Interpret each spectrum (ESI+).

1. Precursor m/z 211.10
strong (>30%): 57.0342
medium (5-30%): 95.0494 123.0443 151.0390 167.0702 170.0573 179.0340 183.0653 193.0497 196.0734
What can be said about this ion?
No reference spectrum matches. Formula: undetermined. Retention 3.1 min.

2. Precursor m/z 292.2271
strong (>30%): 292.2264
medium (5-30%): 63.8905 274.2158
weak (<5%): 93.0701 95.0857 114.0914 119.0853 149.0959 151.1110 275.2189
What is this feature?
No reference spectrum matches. Formula: undetermined. Small ions: 119.0853 C9H11+, 95.0857 C7H11+, 93.0701 C7H9+. Retention 3.1 min.

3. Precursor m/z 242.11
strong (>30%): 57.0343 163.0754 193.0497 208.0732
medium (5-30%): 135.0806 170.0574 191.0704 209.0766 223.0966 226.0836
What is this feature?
Ion C12H17O5+, likely [M+H]+ of C12H16O5; structure open. The selected precursor is its M+1 isotope peak. Confidence 0.79. Retention 3.1 min.

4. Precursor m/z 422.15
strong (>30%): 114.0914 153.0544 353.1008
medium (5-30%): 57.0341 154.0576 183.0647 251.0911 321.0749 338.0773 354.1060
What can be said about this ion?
Tentative composition C21H25O9+. The selected precursor is its M+1 isotope peak. Confidence 0.54. Retention 2.9 min.

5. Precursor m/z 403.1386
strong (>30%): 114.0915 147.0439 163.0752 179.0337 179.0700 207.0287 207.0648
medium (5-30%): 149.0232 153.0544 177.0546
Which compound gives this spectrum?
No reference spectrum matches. Formula: undetermined. Retention 2.6 min.

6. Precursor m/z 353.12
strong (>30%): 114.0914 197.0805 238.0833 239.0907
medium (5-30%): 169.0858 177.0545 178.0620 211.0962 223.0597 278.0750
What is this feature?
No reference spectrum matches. Formula: undetermined. Retention 2.8 min.

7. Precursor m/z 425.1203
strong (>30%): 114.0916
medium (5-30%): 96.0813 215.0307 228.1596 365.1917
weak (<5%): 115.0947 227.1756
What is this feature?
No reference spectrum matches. Formula: undetermined. Small ions: 96.0813 C6H10N+. Retention 3.1 min.

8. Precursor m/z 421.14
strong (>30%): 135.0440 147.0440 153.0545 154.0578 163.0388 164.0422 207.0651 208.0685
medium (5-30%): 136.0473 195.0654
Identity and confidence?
Tentative composition C21H23O9+. The selected precursor is its M+2 isotope peak. Confidence 0.75. Retention 3.0 min.

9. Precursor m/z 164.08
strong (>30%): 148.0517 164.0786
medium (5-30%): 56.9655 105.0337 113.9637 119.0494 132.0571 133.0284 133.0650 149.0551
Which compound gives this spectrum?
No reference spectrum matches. Formula: undetermined. Retention 2.6 min.

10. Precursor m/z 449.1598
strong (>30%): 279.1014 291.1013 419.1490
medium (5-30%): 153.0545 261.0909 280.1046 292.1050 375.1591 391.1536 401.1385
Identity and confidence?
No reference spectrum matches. Formula: undetermined. Retention 3.0 min.

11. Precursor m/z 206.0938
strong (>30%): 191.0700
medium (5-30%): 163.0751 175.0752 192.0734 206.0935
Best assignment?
Reads as calcium adduct ion (CaC6H18N2O3+). Confidence 0.66. Retention 2.9 min.

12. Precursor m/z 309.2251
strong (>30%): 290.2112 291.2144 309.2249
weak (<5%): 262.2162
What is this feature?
Ion C18H30NO3+, likely [M+H]+ of C18H29NO3; structure open. The selected precursor is its M+1 isotope peak. Confidence 0.90. Retention 3.0 min.

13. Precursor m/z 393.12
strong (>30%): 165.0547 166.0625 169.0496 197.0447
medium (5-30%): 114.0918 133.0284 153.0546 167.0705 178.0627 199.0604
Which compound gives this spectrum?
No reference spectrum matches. Formula: undetermined. Small ions: 114.0918 C6H12NO+. Retention 2.7 min.

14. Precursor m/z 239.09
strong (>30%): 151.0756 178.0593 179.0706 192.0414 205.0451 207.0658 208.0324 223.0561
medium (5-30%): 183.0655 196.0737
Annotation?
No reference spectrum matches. Formula: undetermined. Retention 3.1 min.

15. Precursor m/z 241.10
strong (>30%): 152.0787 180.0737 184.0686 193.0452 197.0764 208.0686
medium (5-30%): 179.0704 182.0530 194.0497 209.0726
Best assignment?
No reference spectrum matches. Formula: undetermined. Retention 2.8 min.

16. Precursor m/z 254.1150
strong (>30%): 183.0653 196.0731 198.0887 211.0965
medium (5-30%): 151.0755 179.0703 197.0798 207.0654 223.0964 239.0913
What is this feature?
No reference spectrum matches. Formula: undetermined. Retention 2.9 min.

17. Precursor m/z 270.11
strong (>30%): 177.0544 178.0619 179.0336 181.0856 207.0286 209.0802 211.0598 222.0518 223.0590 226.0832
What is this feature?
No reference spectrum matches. Formula: undetermined. Retention 3.1 min.

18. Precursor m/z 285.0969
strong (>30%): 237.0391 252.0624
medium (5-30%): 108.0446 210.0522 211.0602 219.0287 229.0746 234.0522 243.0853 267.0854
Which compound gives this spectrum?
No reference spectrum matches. Formula: undetermined. Retention 2.6 min.

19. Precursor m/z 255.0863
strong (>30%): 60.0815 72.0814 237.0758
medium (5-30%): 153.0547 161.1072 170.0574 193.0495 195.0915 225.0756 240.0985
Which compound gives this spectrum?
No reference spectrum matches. Formula: undetermined. Small ions: 72.0814 C4H10N+, 60.0815 C3H10N+. Retention 2.7 min.

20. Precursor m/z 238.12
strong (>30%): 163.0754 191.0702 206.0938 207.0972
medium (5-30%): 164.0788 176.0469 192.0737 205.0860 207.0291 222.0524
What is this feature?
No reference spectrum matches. Formula: undetermined. Retention 2.9 min.

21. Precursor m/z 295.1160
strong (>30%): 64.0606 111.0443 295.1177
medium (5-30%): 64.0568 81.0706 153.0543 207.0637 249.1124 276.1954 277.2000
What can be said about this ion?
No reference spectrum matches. Formula: undetermined. Small ions: 81.0706 C6H9+. Retention 2.8 min.

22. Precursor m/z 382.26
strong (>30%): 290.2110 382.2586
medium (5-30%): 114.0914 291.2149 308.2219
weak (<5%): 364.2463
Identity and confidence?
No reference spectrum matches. Formula: undetermined. Retention 2.8 min.

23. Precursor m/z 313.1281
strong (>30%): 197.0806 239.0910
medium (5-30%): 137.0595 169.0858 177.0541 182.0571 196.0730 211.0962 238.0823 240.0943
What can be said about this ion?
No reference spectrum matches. Formula: undetermined. Retention 2.8 min.

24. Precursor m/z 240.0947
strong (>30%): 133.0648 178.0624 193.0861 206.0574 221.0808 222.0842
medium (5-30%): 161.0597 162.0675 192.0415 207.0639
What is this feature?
Ion C12H15O5+, likely [M+H]+ of C12H14O5; structure open. The selected precursor is its M+1 isotope peak. Confidence 0.90. Retention 3.0 min.

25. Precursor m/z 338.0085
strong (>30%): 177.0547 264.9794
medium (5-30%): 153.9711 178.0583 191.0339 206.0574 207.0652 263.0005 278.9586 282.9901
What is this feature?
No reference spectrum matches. Formula: undetermined. Retention 2.8 min.

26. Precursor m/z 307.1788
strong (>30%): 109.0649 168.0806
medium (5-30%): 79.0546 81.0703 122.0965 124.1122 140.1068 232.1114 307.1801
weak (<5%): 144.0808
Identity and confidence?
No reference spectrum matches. Formula: undetermined. Small ions: 124.1122 C8H14N+, 122.0965 C8H12N+, 81.0703 C6H9+, 79.0546 C6H7+. Retention 2.9 min.

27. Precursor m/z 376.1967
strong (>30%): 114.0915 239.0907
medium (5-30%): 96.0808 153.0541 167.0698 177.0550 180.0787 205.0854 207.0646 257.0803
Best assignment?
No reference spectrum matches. Formula: undetermined. Small ions: 96.0808 C6H10N+. Retention 2.8 min.

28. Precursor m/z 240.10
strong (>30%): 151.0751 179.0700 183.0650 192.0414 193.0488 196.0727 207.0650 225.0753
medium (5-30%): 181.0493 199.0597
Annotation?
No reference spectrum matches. Formula: undetermined. Retention 2.9 min.

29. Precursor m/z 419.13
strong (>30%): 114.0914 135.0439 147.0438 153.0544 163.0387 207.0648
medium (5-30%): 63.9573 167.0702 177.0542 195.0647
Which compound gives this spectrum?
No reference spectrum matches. Formula: undetermined. Retention 2.9 min.

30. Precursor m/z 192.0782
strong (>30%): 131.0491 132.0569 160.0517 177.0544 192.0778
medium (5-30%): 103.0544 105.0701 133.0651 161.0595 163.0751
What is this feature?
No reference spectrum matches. Formula: undetermined. Small ions: 103.0544 C8H7+. Retention 2.6 min.

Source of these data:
Organism: Euphorbiaceae
Instrument: Q-Exactive Plus
Preparation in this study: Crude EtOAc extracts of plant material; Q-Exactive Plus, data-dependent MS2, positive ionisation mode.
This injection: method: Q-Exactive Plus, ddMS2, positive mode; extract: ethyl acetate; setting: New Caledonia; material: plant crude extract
Data set: New Caledonian Euphorbiaceae part1
MassIVE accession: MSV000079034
